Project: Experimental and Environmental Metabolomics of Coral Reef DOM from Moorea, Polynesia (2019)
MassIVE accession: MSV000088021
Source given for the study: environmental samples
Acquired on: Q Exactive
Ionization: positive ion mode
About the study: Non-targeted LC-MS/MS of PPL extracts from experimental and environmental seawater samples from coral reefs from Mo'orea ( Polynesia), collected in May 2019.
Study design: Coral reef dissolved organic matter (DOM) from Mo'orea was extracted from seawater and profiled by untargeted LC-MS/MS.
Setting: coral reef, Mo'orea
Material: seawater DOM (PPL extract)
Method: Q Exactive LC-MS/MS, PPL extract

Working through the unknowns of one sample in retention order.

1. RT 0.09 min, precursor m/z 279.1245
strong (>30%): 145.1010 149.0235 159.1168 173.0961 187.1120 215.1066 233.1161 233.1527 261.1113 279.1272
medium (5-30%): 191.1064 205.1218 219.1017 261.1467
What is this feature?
Fragments with one fitting formula: 159.1168 C12H15+, 145.1010 C11H13+.

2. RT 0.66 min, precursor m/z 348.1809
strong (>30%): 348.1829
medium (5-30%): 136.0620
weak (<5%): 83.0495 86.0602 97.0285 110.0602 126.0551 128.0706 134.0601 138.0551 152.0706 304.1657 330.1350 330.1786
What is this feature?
Fragments with one fitting formula: 152.0706 C8H10NO2+, 138.0551 C7H8NO2+, 136.0620 C5H6N5+, 128.0706 C6H10NO2+, 126.0551 C6H8NO2+, 110.0602 C6H8NO+, 97.0285 C5H5O2+, 86.0602 C4H8NO+, 83.0495 C5H7O+. Possible markers: 136.0620 (protonated adenine).

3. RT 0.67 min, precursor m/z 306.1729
strong (>30%): 306.1709 [precursor]
weak (<5%): 96.0808 [C6H10N+] 112.0758 [C6H10NO+] 130.0865 [C6H12NO2+] 144.1021 [C7H14NO2+] 246.1120 [C14H16NO3+ (C3H8O lost)] 246.1494 [C15H20NO2+ (C2H4O2 lost)] 260.1267 260.1658 [C16H22NO2+ (CH2O2 lost)] 262.1804 [C16H24NO2+ (CO2 lost)] 274.1450 [C16H20NO3+ (CH4O lost)] 288.1262 288.1618 289.1552
Identity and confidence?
Tentative composition C17H24NO4+. Estimated probability 0.78.
